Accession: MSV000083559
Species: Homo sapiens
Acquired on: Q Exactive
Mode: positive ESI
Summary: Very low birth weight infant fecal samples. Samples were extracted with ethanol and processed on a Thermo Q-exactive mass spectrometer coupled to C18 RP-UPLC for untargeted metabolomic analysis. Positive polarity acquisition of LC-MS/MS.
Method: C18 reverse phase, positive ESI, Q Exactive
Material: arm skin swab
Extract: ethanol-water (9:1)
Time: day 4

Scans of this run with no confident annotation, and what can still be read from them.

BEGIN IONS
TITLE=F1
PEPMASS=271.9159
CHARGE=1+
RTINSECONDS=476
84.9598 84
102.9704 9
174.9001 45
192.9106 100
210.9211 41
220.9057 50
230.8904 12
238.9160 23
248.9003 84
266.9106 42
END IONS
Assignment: Reads as inorganic or metal-containing ion.

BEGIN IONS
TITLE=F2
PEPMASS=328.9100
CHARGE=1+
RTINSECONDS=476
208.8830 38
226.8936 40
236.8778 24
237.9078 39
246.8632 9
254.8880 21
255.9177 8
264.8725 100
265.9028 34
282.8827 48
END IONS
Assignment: Reads as inorganic or metal-containing ion.

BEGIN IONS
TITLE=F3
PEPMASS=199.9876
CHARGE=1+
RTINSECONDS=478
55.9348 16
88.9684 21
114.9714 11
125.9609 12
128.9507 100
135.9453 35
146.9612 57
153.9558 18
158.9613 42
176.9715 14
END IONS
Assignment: Reads as inorganic or metal-containing ion.

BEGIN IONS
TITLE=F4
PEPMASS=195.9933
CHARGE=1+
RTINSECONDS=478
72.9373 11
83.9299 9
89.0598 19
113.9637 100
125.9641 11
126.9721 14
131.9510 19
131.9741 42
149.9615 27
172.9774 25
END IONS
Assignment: Reads as inorganic or metal-containing ion.

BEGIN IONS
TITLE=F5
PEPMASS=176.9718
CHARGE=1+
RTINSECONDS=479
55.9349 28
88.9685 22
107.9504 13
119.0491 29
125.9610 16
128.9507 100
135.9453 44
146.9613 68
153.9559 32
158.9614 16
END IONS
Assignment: Reads as inorganic or metal-containing ion.

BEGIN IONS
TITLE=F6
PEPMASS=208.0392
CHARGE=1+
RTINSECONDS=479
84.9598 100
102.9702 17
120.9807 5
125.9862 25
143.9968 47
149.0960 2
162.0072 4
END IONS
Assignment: Reads as calcium adduct ion (CaC7H10N3O2+).

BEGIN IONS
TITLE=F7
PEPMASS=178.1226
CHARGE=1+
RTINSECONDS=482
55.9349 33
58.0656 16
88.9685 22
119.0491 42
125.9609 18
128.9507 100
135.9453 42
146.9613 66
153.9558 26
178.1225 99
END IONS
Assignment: The ion is C11H16NO+. A better scan would help confirm this. Some main peaks are unassigned, so the spectrum may be mixed.

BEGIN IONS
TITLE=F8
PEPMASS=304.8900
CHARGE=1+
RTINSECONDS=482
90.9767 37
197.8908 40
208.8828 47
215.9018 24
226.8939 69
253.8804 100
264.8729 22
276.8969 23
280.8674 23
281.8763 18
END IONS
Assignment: Reads as inorganic or metal-containing ion.

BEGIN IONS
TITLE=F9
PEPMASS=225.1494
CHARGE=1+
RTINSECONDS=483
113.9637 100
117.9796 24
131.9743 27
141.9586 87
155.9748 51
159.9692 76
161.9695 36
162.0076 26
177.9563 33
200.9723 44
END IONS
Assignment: The ion is C13H21O3+. A better scan would help confirm this. Some main peaks are unassigned, so the spectrum may be mixed.

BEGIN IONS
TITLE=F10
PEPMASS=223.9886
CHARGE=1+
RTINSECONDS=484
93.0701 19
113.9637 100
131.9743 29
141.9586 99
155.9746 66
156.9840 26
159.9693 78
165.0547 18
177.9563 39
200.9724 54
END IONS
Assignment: Reads as inorganic or metal-containing ion.

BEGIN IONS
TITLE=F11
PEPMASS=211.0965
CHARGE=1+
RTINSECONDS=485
87.0441 2
88.9526 2
95.0492 3
95.0856 3
99.0440 4 C5H7O2+ loss of C6H8O2
105.0335 60 C7H5O+ loss of C4H10O3
106.0367 5
149.0598 100 C9H9O2+ loss of C2H6O2
150.0631 11
END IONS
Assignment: Tentatively 2-(2-Hydroxyethoxy)ethyl benzoate, O=C(OCCOCCO)c1ccccc1 or a related isomer (C11H14O4, [M+H]+). Class: Benzene and substituted derivatives.
Chance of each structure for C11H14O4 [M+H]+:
- 2-(2-Hydroxyethoxy)ethyl benzoate, O=C(OCCOCCO)c1ccccc1, p=0.45
- other, p=0.55

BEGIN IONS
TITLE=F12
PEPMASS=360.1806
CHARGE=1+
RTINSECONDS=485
105.0335 37 C7H5O+
149.0595 13 C9H9O2+
163.0753 100 C10H11O2+ loss of C10H15NO3
164.0785 7
232.9275 3
296.8627 6
314.8737 10
END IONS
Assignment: Tentatively Di(propylene glycol) dibenzoate, CC(COCC(C)OC(=O)c1ccccc1)OC(=O)c1ccccc1 (C20H22O5, [M+NH4]+).
Chance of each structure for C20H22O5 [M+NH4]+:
- Di(propylene glycol) dibenzoate, CC(COCC(C)OC(=O)c1ccccc1)OC(=O)c1ccccc1, p=0.61
- 2-(2-benzoyloxypropoxy)propyl benzoate, CC(COC(=O)c1ccccc1)OCC(C)OC(=O)c1ccccc1, p=0.14
- 2-(1-benzoyloxypropan-2-yloxy)propyl benzoate, CC(COC(=O)c1ccccc1)OC(C)COC(=O)c1ccccc1, p=0.06
- 3-(3-benzoyloxypropoxy)propyl benzoate, O=C(OCCCOCCCOC(=O)c1ccccc1)c1ccccc1, p=0.04
- other, p=0.15

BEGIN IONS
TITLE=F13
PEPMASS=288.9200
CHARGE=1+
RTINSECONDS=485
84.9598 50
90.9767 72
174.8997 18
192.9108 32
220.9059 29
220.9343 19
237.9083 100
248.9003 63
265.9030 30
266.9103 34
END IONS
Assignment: Reads as inorganic or metal-containing ion.

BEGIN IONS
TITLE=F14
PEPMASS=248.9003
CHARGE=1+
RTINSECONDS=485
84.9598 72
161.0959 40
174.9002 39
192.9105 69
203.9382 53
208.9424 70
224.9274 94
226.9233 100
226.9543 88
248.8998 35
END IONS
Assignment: Reads as inorganic or metal-containing ion.

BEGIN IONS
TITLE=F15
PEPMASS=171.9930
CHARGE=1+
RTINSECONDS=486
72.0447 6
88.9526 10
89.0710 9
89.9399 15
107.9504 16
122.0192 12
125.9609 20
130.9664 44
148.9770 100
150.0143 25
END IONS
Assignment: Reads as inorganic or metal-containing ion.
